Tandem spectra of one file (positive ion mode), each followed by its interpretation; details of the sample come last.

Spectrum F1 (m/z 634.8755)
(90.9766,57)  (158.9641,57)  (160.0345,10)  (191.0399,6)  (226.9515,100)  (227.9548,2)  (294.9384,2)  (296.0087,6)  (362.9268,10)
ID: Reads as inorganic or metal-containing ion. Eluted at 0.3 min.

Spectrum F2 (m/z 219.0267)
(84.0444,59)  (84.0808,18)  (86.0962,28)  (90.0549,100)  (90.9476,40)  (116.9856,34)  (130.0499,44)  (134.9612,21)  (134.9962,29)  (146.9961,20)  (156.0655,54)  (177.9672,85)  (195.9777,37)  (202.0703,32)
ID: No formula scored well. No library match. Eluted at 0.3 min.

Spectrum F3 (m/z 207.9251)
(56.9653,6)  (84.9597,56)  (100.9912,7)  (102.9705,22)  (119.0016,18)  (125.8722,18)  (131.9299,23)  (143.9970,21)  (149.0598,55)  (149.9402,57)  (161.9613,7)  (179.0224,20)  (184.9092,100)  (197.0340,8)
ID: Reads as inorganic or metal-containing ion. Eluted at 0.5 min.

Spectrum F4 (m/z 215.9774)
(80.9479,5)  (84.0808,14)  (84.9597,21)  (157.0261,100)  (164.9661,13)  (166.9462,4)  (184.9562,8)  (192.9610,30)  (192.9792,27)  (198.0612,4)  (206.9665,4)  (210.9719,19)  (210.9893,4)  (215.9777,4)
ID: Reads as inorganic or metal-containing ion. Eluted at 0.2 min.

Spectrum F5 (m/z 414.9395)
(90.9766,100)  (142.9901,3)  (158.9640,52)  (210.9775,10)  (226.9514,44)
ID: Reads as inorganic or metal-containing ion. Eluted at 0.3 min.

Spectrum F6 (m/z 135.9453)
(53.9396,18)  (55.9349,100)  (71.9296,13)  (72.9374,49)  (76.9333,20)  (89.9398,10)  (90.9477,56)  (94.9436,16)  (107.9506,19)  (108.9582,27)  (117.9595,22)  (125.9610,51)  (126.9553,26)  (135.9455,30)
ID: Reads as inorganic or metal-containing ion. Eluted at 0.1 min.

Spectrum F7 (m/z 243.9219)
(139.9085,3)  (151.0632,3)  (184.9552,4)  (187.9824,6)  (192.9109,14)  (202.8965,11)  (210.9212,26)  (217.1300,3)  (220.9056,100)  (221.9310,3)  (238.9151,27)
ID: Reads as inorganic or metal-containing ion. Eluted at 0.2 min.

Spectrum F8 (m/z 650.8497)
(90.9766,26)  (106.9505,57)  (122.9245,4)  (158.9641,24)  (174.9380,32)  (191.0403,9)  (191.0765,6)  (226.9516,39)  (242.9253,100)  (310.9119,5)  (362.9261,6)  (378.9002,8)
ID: Reads as inorganic or metal-containing ion. Eluted at 0.3 min.

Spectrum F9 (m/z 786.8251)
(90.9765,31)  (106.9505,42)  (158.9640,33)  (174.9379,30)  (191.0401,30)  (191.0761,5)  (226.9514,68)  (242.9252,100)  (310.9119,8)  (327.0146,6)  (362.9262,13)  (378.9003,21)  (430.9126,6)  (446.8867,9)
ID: Probably not a sample metabolite as such: salt cluster ion, C11H7O18F6Na9K+. Eluted at 0.3 min.

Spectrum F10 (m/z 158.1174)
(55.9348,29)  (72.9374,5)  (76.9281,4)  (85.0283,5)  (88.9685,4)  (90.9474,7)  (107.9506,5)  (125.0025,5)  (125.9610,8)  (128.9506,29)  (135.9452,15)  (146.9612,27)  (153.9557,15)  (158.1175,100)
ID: Ion formula probably C8H16NO2+. This spectrum alone may not be enough to confirm it. Much of the strong signal is not assigned to this ion. Eluted at 0.4 min.

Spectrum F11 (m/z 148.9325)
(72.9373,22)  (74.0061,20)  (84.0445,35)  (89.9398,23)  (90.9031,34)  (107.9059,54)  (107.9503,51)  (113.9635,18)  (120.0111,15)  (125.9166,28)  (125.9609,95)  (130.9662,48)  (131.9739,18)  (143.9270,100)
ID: Reads as inorganic or metal-containing ion. Eluted at 0.4 min.

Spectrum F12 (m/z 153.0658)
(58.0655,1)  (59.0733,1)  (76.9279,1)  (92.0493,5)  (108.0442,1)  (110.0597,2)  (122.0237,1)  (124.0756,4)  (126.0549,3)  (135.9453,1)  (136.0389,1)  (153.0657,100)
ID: [M+H]+ of C7H8N2O2, probably N1-Methyl-2-pyridone-5-carboxamide, Cn1cc(C(N)=O)ccc1=O. Class: Pyridines and derivatives. Eluted at 0.5 min.
Structure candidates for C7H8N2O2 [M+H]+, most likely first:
N1-Methyl-2-pyridone-5-carboxamide, Cn1cc(C(N)=O)ccc1=O, p=74%
N1-Methyl-4-pyridone-3-carboxamide, Cn1ccc(=O)c(C(N)=O)c1, p=8%
other, p=18%
Peak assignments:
m/z 92.0493 C6H6N+
m/z 108.0442 C6H6NO+
m/z 110.0597 C6H8NO+
m/z 122.0237 C6H4NO2+
m/z 126.0549 C6H8NO2+
m/z 136.0389 C7H6NO2+
m/z 153.0657 C7H9N2O2+ precursor

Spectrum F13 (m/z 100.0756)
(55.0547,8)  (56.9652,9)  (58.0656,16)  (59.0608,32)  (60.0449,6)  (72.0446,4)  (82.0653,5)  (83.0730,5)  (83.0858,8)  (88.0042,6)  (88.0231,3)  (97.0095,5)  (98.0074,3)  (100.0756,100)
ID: Composition C5H10NO+; not identified further. Eluted at 0.4 min.

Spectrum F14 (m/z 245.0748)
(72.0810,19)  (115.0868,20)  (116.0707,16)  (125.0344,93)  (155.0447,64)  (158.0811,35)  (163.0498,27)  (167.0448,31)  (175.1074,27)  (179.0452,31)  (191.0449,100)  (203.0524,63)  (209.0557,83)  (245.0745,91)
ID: No formula scored well. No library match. Eluted at 0.3 min.

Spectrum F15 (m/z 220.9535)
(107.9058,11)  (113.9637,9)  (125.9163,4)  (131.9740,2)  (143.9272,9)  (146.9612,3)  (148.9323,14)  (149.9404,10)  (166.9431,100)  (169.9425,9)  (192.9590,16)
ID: Reads as inorganic or metal-containing ion. Eluted at 0.4 min.

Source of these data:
Source: Homo sapiens
Acquired on: Q Exactive
Method: Luna 1.6 um C18 PS
Material: serum (NIST SRM 1950)
Dose: dilution factor 5
Extract: 80% ethanol
Study: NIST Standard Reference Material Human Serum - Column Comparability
